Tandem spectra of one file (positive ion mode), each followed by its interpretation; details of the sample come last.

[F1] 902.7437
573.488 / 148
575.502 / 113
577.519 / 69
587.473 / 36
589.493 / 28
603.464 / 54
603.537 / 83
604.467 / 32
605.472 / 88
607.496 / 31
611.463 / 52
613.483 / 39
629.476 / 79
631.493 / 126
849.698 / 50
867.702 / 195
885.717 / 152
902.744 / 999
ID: Ion formula C55H100NO8+; adduct and structure open. Class: Glycerolipids. Confidence 0.96. It comes off at 498 s.
Peak assignments: 902.744 = C55H100NO8+ precursor | 885.717 = C55H97O8+ (NH3 lost) | 849.698 = C55H93O6+ (2 H2O + NH3 lost) | 631.493 = C39H67O6+ | 629.476 = C39H65O6+ | 613.483 = C39H65O5+ | 607.496 = C37H67O6+ | 603.537 = C39H71O4+ | 603.464 = C37H63O6+ | 577.519 = C37H69O4+ | 575.502 = C37H67O4+ | 573.488 = C37H65O4+

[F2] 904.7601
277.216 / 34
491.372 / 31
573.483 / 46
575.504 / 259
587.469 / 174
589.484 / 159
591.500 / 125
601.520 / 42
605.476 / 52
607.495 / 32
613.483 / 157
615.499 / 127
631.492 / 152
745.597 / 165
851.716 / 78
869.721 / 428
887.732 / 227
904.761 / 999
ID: Ion formula probably C55H102NO8+. It comes off at 498 s.
Peak assignments: 904.761 = C55H102NO8+ precursor | 887.732 = C55H99O8+ (NH3 lost) | 869.721 = C55H97O7+ (H2O + NH3 lost) | 851.716 = C55H95O6+ (2 H2O + NH3 lost) | 745.597 = C46H81O7+ | 631.492 = C39H67O6+ | 615.499 = C39H67O5+ | 607.495 = C37H67O6+ | 605.476 = C37H65O6+ | 601.520 = C39H69O4+ | 591.500 = C37H67O5+ | 589.484 = C37H65O5+ | 587.469 = C37H63O5+ | 575.504 = C37H67O4+ | 277.216 = C18H29O2+

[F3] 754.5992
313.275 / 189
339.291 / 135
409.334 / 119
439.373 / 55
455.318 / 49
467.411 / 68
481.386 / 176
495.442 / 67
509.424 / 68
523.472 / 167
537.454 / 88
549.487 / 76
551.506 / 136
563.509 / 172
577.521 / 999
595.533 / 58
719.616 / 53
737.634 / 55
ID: Ion formula probably C47H80NO6+. Confidence 0.69. It comes off at 503 s.
Peak assignments: 595.533 = C37H71O5+ | 577.521 = C37H69O4+ | 551.506 = C35H67O4+ | 549.487 = C35H65O4+ | 537.454 = C33H61O5+ | 523.472 = C33H63O4+ | 495.442 = C31H59O4+ | 467.411 = C29H55O4+ | 455.318 = C29H43O4+ | 409.334 = C25H45O4+ | 339.291 = C21H39O3+ | 313.275 = C19H37O3+

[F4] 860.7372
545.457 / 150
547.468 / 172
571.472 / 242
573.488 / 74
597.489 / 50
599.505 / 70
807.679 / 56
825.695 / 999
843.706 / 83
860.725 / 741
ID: C53H98NO7+; most likely C53H94O7 as [M+NH4]+. No structure assigned. Class: Glycerolipids. Confidence 0.92. It comes off at 509 s.
Peak assignments: 843.706 = C53H95O7+ (NH3 lost) | 825.695 = C53H93O6+ (H2O + NH3 lost) | 599.505 = C39H67O4+ | 573.488 = C37H65O4+ | 571.472 = C37H63O4+ | 545.457 = C35H61O4+

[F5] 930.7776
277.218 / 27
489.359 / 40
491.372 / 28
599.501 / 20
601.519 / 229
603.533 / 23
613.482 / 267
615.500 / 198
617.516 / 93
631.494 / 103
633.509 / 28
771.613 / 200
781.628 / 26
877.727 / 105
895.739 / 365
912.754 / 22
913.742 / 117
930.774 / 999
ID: C57H104NO8+; most likely C57H100O8 as [M+NH4]+. No structure assigned. Confidence 0.93. It comes off at 509 s.
Peak assignments: 930.774 = C57H104NO8+ precursor | 895.739 = C57H99O7+ (H2O + NH3 lost) | 877.727 = C57H97O6+ (2 H2O + NH3 lost) | 771.613 = C48H83O7+ | 633.509 = C39H69O6+ | 631.494 = C39H67O6+ | 617.516 = C39H69O5+ | 615.500 = C39H67O5+ | 613.482 = C39H65O5+ | 603.533 = C39H71O4+ | 601.519 = C39H69O4+ | 599.501 = C39H67O4+ | 489.359 = C30H49O5+ | 277.218 = C18H29O2+

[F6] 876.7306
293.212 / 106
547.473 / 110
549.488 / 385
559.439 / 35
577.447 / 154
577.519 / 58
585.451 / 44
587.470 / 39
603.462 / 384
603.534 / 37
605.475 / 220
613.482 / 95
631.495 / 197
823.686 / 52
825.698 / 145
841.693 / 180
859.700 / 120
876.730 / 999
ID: Ion formula probably C53H98NO8+. It comes off at 513 s.
Peak assignments: 876.730 = C53H98NO8+ precursor | 859.700 = C53H95O8+ (NH3 lost) | 841.693 = C53H93O7+ (H2O + NH3 lost) | 823.686 = C53H91O6+ (2 H2O + NH3 lost) | 631.495 = C39H67O6+ | 603.534 = C39H71O4+ | 603.462 = C37H63O6+ | 587.470 = C37H63O5+ | 577.519 = C37H69O4+ | 577.447 = C35H61O6+ | 559.439 = C35H59O5+ | 549.488 = C35H65O4+ | 547.473 = C35H63O4+ | 293.212 = C18H29O3+

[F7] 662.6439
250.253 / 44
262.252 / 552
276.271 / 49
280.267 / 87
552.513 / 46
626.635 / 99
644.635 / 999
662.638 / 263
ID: C43H84NO3+; most likely C43H83NO3 as [M+H]+. No structure assigned. This scan alone may not settle the call. Confidence 0.79. It comes off at 525 s.
Peak assignments: 644.635 = C43H82NO2+ (H2O lost) | 276.271 = C19H34N+ | 262.252 = C18H32N+ | 250.253 = C17H32N+

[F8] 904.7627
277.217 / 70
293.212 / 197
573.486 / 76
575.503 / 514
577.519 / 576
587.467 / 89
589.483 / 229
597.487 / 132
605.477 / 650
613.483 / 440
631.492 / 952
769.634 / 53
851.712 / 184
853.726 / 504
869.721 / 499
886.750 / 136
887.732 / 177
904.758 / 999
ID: Ion formula probably C55H102NO8+. It comes off at 534 s.
Peak assignments: 904.758 = C55H102NO8+ precursor | 887.732 = C55H99O8+ (NH3 lost) | 886.750 = C55H100NO7+ (H2O lost) | 869.721 = C55H97O7+ (H2O + NH3 lost) | 851.712 = C55H95O6+ (2 H2O + NH3 lost) | 631.492 = C39H67O6+ | 605.477 = C37H65O6+ | 589.483 = C37H65O5+ | 587.467 = C37H63O5+ | 577.519 = C37H69O4+ | 575.503 = C37H67O4+ | 573.486 = C37H65O4+ | 293.212 = C18H29O3+ | 277.217 = C18H29O2+

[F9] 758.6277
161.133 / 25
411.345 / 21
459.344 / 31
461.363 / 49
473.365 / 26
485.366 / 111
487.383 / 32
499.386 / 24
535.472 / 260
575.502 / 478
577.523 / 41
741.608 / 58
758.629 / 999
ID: Ion formula probably C47H84NO6+. It comes off at 540 s.
Peak assignments: 758.629 = C47H84NO6+ precursor | 741.608 = C47H81O6+ (NH3 lost) | 577.523 = C37H69O4+ | 575.502 = C37H67O4+ | 535.472 = C34H63O4+ | 487.383 = C31H51O4+ | 485.366 = C31H49O4+ | 473.365 = C30H49O4+ | 461.363 = C29H49O4+ | 161.133 = C12H17+

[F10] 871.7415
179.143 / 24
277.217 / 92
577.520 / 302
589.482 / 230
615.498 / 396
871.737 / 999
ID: Ion formula probably C55H99O7+. It comes off at 559 s.
Peak assignments: 871.737 = C55H99O7+ precursor | 615.498 = C39H67O5+ | 589.482 = C37H65O5+ | 577.520 = C37H69O4+ | 277.217 = C18H29O2+ | 179.143 = C12H19O+

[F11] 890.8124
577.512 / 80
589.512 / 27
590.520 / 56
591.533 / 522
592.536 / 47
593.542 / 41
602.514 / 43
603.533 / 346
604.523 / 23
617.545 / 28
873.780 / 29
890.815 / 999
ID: Ion formula probably C56H106NO6+. It comes off at 637 s.

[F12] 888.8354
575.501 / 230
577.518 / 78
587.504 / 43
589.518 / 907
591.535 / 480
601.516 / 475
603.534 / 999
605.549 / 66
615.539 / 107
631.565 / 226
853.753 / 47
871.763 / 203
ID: Ion formula probably C57H110NO5+. It comes off at 668 s.
Peak assignments: 631.565 = C41H75O4+ | 605.549 = C39H73O4+ | 603.534 = C39H71O4+ | 591.535 = C38H71O4+ | 589.518 = C38H69O4+ | 577.518 = C37H69O4+ | 575.501 = C37H67O4+

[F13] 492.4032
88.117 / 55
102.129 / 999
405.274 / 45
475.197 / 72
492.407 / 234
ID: Ion formula probably C30H54NO4+. This scan alone may not settle the call. Confidence 0.71. It comes off at 703 s.
Peak assignments: 492.407 = C30H54NO4+ precursor | 102.129 = C6H16N+

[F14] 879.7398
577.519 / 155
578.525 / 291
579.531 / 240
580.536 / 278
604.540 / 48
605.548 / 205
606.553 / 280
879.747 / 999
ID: Ion formula probably C55H100NaO6+. This spectrum alone may not be enough to confirm it. Confidence 0.60. It comes off at 703 s.
Peak assignments: 879.747 = C55H100NaO6+ precursor | 605.548 = C37H74NaO4+ | 579.531 = C35H72NaO4+

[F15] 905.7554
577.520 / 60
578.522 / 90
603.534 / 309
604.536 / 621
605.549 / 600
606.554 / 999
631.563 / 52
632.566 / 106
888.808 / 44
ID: Ion formula probably C59H101O6+. Another ion of the same compound would help confirm this. It comes off at 714 s.

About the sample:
Organism: Homo sapiens
Treatment: vehicle control (untreated)
Material: white adipose tissue
Method: positive ion mode
Project: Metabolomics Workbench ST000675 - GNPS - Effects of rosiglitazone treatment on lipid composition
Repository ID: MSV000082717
